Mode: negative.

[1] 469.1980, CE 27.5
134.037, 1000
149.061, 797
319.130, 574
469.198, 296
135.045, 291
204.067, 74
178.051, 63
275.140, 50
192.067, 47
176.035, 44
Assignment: Ion formula probably C25H29N2O7-. (p = 0.83).
Peak formulas, by exact mass: 469.198 = C25H29N2O7- (precursor); 319.130 = C16H19N2O5-; 275.140 = C15H19N2O3-; 204.067 = C11H10NO3-; 192.067 = C10H10NO3-; 178.051 = C9H8NO3-; 176.035 = C9H6NO3-; 149.061 = C9H9O2-; 135.045 = C8H7O2-; 134.037 = C8H6O2-•

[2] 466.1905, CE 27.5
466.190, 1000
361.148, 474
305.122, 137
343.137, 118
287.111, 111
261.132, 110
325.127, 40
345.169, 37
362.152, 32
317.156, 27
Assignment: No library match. Ranked ion formulas (unconfirmed): C23H32NO7S-, score 0.44.

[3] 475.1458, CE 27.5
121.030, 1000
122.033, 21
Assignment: Likely formula C19H26O11 ([M+HCOO]-, ion C20H27O13-). (p = 0.73).
Peak formulas, by exact mass: 121.030 = C7H5O2-
Candidates for C19H26O11 [M+HCOO]-, with the chance of each: 1,5-anhydro-2-O-(6-O-benzoyl-galactopyranosyl)-glucitol, O=C(OCC1OC(OC2COC(CO)C(O)C2O)C(O)C(O)C1O)c1ccccc1 (0.14); O=C(OC1C(O)C(CO)OC(OC2COC(CO)C(O)C2O)C1O)c1ccccc1 (0.07); O=C(OCC1OCC(OC2OC(CO)C(O)C(O)C2O)C(O)C1O)c1ccccc1 (0.04); O=C(OC1C(CO)OCC(OC2OC(CO)C(O)C(O)C2O)C1O)c1ccccc1 (0.03); something else (0.72)

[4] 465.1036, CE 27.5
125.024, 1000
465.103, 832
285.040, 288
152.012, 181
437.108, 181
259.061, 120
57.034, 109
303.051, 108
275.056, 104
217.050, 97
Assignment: [M-H]- of C21H22O12; probably O=C1c2c(O)cc(O)cc2OC(c2ccc(O)c(OC3OC(CO)C(O)C(O)C3O)c2)C1O or a near isomer. Likely class: Flavonoids. (p = 0.71).
Peak formulas, by exact mass: 465.103 = C21H21O12- (precursor); 437.108 = C20H21O11-; 303.051 = C15H11O7-; 285.040 = C15H9O6-; 275.056 = C14H11O6-; 259.061 = C14H11O5-; 217.050 = C12H9O4-; 152.012 = C7H4O4-•; 125.024 = C6H5O3-; 57.034 = C3H5O-

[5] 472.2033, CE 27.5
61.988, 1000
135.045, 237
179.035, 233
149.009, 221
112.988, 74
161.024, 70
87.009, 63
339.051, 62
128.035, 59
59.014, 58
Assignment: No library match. Ranked ion formulas (unconfirmed): C18H34NO13-, score 0.89. Assuming C18H34NO13-: fragments: 179.035 C9H7O4-, 161.024 C9H5O3-, 149.009 C4H5O6-, 135.045 C8H7O2-, 128.035 C5H6NO3-, 112.988 C4HO4-, 87.009 C3H3O3-, 59.014 C2H3O2-.

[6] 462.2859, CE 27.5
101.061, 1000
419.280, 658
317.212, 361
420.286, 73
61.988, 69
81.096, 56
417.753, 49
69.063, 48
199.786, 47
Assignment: Likely formula C26H41NO6 ([M-H]-, ion C26H40NO6-). (p = 0.82).
Peak formulas, by exact mass: 419.280 = C25H39O5-; 101.061 = C5H9O2-

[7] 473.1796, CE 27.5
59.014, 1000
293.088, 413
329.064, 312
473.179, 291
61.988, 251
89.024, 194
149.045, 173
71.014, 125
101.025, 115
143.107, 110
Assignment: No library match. No formula scored well. Fragments with one fitting formula: 101.025 C4H5O3-, 89.024 C3H5O3-, 71.014 C3H3O2-, 59.014 C2H3O2-.

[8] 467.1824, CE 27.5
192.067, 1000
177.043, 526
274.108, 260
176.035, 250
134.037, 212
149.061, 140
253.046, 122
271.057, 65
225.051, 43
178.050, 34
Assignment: Ion formula probably C25H27N2O7-. (p = 0.76).
Peak formulas, by exact mass: 274.108 = C15H16NO4-; 271.057 = C10H11N2O7-; 253.046 = C10H9N2O6-; 225.051 = C9H9N2O5-; 192.067 = C10H10NO3-; 177.043 = C9H7NO3-•; 176.035 = C9H6NO3-; 149.061 = C9H9O2-; 134.037 = C8H6O2-•

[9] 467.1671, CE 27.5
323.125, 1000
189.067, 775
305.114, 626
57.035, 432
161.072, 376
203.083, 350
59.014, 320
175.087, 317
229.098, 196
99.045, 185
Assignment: Ion formula probably C21H27N2O10-. (p = 0.63).
Peak formulas, by exact mass: 323.125 = C15H19N2O6-; 305.114 = C15H17N2O5-; 229.098 = C13H13N2O2-; 203.083 = C11H11N2O2-; 189.067 = C10H9N2O2-; 175.087 = C10H11N2O-; 161.072 = C9H9N2O-; 99.045 = C5H7O2-; 59.014 = C2H3O2-; 57.035 = C3H5O-

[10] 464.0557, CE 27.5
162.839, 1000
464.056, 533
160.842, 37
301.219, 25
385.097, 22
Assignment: Likely inorganic or metal-containing ion. (p = 0.80).

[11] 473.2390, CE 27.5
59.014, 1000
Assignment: Ion formula probably C23H37O10-. (p = 0.51).
Peak formulas, by exact mass: 59.014 = C2H3O2-

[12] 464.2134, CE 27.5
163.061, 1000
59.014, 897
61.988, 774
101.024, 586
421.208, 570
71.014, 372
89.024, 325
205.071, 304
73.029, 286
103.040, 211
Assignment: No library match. No formula scored well. Mass differences fit HNCO to 421.208. Fragments with one fitting formula: 163.061 C6H11O5-, 103.040 C4H7O3-, 101.024 C4H5O3-, 89.024 C3H5O3-, 73.029 C3H5O2-, 71.014 C3H3O2-, 59.014 C2H3O2-.

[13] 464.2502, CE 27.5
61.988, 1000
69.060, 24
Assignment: Ion formula probably C21H38NO10-. (p = 0.52).

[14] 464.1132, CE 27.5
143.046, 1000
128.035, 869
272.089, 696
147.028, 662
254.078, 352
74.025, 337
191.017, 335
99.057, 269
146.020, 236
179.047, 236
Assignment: Ion formula probably C20H22N3O8S-. Likely class: Carboxylic acids and derivatives. (p = 0.79).
Peak formulas, by exact mass: 272.089 = C10H14N3O6-; 254.078 = C10H12N3O5-; 191.017 = C10H7O2S-; 179.047 = C8H7N2O3-; 147.028 = C9H7S-; 146.020 = C9H6S-•; 143.046 = C5H7N2O3-; 128.035 = C5H6NO3-; 99.057 = C4H7N2O-; 74.025 = C2H4NO2-

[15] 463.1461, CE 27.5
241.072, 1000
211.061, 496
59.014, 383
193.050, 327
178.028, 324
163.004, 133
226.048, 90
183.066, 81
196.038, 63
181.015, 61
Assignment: Ion formula probably C19H27O13-. (p = 0.51).
Peak formulas, by exact mass: 241.072 = C11H13O6-; 211.061 = C10H11O5-; 193.050 = C10H9O4-; 183.066 = C9H11O4-; 181.015 = C8H5O5-; 178.028 = C9H6O4-•; 59.014 = C2H3O2-

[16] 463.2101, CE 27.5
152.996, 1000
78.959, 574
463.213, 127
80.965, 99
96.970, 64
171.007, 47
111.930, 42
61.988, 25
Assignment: Likely formula C21H37O9P ([M-H]-, ion C21H36O9P-). Likely class: Glycerophospholipids. (p = 0.88).
Peak formulas, by exact mass: 463.213 = C21H36O9P- (precursor); 171.007 = C3H8O6P-; 152.996 = C3H6O5P-; 96.970 = H2O4P-; 78.959 = O3P-

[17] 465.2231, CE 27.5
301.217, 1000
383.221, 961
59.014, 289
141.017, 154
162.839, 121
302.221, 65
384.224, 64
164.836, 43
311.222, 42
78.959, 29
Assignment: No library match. No formula scored well. Fragments with one fitting formula: 59.014 C2H3O2-.

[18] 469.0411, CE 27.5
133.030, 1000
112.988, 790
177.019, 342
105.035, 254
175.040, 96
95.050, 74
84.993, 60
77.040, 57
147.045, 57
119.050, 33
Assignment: Ion formula probably C22H13O12-. (p = 0.65).
Peak formulas, by exact mass: 177.019 = C9H5O4-; 175.040 = C10H7O3-; 133.030 = C8H5O2-; 112.988 = C4HO4-; 105.035 = C7H5O-; 84.993 = C3HO3-; 77.040 = C6H5-

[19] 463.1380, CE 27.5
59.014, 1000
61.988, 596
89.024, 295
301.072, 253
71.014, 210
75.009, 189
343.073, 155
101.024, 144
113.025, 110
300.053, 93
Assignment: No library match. No formula scored well. Fragments with one fitting formula: 113.025 C5H5O3-, 101.024 C4H5O3-, 89.024 C3H5O3-, 75.009 C2H3O3-, 71.014 C3H3O2-, 59.014 C2H3O2-.

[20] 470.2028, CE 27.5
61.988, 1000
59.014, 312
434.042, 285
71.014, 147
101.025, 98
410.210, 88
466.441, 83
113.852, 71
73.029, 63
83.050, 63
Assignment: Ion formula probably C22H32NO10-. (p = 0.74).
Peak formulas, by exact mass: 101.025 = C4H5O3-; 83.050 = C5H7O-; 73.029 = C3H5O2-; 71.014 = C3H3O2-; 59.014 = C2H3O2-

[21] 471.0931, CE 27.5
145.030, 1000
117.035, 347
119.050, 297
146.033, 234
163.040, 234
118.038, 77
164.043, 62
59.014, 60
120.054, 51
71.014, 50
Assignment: Ion formula probably C23H19O11-. (p = 0.90).
Peak formulas, by exact mass: 163.040 = C9H7O3-; 145.030 = C9H5O2-; 119.050 = C8H7O-; 117.035 = C8H5O-; 71.014 = C3H3O2-; 59.014 = C2H3O2-

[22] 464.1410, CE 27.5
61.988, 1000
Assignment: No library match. Ranked ion formulas (unconfirmed): C18H26NO13-, score 0.88.

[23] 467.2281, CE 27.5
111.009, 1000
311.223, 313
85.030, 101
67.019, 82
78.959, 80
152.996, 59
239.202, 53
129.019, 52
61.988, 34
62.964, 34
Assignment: Likely formula C24H36O9 ([M-H]-, ion C24H35O9-). (p = 0.70).
Peak formulas, by exact mass: 311.223 = C18H31O4-; 239.202 = C15H27O2-; 129.019 = C5H5O4-; 111.009 = C5H3O3-; 85.030 = C4H5O2-; 67.019 = C4H3O-

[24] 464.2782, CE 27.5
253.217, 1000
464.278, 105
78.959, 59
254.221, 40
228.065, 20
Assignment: Ion formula probably C22H43NO7P-. (p = 0.64).
Peak formulas, by exact mass: 464.278 = C22H43NO7P- (precursor); 253.217 = C16H29O2-; 78.959 = O3P-

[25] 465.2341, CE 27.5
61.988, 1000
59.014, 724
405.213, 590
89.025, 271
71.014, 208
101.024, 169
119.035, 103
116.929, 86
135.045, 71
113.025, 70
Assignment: Composition C21H37O11-; not identified further. (p = 1.00).
Peak formulas, by exact mass: 405.213 = C19H33O9-; 135.045 = C8H7O2-; 119.035 = C4H7O4-; 113.025 = C5H5O3-; 101.024 = C4H5O3-; 89.025 = C3H5O3-; 71.014 = C3H3O2-; 59.014 = C2H3O2-

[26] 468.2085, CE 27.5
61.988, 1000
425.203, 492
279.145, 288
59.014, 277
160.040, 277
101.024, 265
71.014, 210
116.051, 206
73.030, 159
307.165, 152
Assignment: Ion formula probably C19H34NO12-. (p = 0.59).
Peak formulas, by exact mass: 425.203 = C18H33O11-; 279.145 = C12H23O7-; 160.040 = C9H6NO2-; 116.051 = C8H6N-; 101.024 = C4H5O3-; 73.030 = C3H5O2-; 71.014 = C3H3O2-; 59.014 = C2H3O2-

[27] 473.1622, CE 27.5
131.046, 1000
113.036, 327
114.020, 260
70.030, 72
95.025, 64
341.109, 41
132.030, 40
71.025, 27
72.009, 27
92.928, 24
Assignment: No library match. Ranked ion formulas (unconfirmed): C29H21N4O3-, score 0.19. Fragments with one fitting formula: 114.020 C4H4NO3-, 113.036 C4H5N2O2-, 95.025 C4H3N2O-, 70.030 C3H4NO-.

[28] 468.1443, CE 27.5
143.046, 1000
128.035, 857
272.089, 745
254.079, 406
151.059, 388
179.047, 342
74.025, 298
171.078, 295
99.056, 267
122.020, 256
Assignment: Likely formula C20H27N3O8S ([M-H]-, ion C20H26N3O8S-). Likely class: Carboxylic acids and derivatives. (p = 0.76).
Peak formulas, by exact mass: 272.089 = C10H14N3O6-; 254.079 = C10H12N3O5-; 179.047 = C8H7N2O3-; 171.078 = C7H11N2O3-; 151.059 = C9H11S-; 143.046 = C5H7N2O3-; 128.035 = C5H6NO3-; 122.020 = C7H6S-•; 99.056 = C4H7N2O-; 74.025 = C2H4NO2-
Candidates for C20H27N3O8S [M-H]-, with the chance of each: COc1ccc(C(CC=O)SCC(NC(=O)CCC(N)C(=O)O)C(=O)NCC(=O)O)cc1 (0.06); CC1=CC2=C(CSCC(NC(=O)CCC(N)C(=O)O)C(=O)NCC(=O)O)C(=O)OC2CC1 (0.04); COc1cc(C=CCSCC(NC(=O)CCC(N)C(=O)O)C(=O)NCC(=O)O)ccc1O (0.03); something else (0.87)

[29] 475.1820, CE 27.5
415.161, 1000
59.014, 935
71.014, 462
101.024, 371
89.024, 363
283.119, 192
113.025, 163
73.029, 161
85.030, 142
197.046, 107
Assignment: [M+CH3COO]- of C19H28O10; a weak lead is CC1OC(OCc2ccccc2)C(O)C(OC2OC(CO)C(O)C(O)C2O)C1O or something close to it. (p = 0.51).
Peak formulas, by exact mass: 415.161 = C19H27O10-; 283.119 = C14H19O6-; 197.046 = C9H9O5-; 113.025 = C5H5O3-; 101.024 = C4H5O3-; 89.024 = C3H5O3-; 85.030 = C4H5O2-; 73.029 = C3H5O2-; 71.014 = C3H3O2-; 59.014 = C2H3O2-

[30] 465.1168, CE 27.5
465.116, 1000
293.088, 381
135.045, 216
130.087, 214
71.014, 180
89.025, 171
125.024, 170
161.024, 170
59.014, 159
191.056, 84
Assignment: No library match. No formula scored well. Fragments with one fitting formula: 130.087 C6H12NO2-, 125.024 C6H5O3-, 89.025 C3H5O3-, 71.014 C3H3O2-, 59.014 C2H3O2-.

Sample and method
Species named by the depositors: Sagittaria trifolia
Mass spectrometer: Q Exactive
Dataset: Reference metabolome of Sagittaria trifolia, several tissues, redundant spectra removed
